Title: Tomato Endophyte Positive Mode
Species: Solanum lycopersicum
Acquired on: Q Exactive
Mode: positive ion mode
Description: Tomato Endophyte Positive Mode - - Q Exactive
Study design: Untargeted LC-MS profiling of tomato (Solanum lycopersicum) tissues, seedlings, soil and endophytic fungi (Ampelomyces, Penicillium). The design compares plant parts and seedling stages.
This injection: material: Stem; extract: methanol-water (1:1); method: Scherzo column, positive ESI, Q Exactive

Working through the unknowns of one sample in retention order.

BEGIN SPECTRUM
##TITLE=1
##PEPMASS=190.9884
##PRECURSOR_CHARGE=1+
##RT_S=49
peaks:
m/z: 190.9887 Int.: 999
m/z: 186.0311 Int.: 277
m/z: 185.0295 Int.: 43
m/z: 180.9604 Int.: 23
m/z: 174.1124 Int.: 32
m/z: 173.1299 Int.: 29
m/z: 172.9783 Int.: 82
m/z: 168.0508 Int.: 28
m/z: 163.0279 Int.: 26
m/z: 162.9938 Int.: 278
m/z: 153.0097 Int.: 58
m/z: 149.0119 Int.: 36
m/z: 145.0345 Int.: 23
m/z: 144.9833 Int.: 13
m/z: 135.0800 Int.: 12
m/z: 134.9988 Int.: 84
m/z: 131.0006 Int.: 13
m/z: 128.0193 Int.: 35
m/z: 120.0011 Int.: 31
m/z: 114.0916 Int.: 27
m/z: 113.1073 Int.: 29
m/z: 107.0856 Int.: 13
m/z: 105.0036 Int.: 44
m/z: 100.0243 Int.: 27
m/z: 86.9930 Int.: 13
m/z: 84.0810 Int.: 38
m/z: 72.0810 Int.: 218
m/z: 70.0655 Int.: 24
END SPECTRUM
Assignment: Mass differences fit H2O to 172.9783, CO to 162.9938. No confident formula. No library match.

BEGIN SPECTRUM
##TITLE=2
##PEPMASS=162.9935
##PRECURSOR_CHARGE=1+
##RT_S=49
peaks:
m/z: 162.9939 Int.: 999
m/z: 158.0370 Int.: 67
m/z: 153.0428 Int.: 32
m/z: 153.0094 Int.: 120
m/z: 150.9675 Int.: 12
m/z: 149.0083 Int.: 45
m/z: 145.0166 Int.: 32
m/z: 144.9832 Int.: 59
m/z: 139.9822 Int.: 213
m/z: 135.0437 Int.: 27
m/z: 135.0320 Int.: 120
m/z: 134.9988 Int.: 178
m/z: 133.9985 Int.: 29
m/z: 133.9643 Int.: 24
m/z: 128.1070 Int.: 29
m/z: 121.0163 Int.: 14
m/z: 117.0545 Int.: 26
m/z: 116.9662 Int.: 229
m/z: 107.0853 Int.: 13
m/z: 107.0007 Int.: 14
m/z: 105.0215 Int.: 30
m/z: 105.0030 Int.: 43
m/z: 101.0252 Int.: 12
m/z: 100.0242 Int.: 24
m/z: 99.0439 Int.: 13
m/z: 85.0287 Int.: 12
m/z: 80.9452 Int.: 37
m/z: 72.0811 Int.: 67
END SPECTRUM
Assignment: Reads as calcium adduct ion (CaC6H5NO2+). (p = 0.71)

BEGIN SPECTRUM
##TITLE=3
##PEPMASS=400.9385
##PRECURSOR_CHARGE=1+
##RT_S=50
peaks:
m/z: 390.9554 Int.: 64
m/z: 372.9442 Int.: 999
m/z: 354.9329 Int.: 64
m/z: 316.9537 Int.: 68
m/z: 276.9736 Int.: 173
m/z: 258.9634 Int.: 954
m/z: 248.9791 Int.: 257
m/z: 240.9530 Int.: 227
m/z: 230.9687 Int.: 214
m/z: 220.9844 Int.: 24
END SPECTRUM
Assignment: Likely inorganic or metal-containing ion. (p = 0.80)
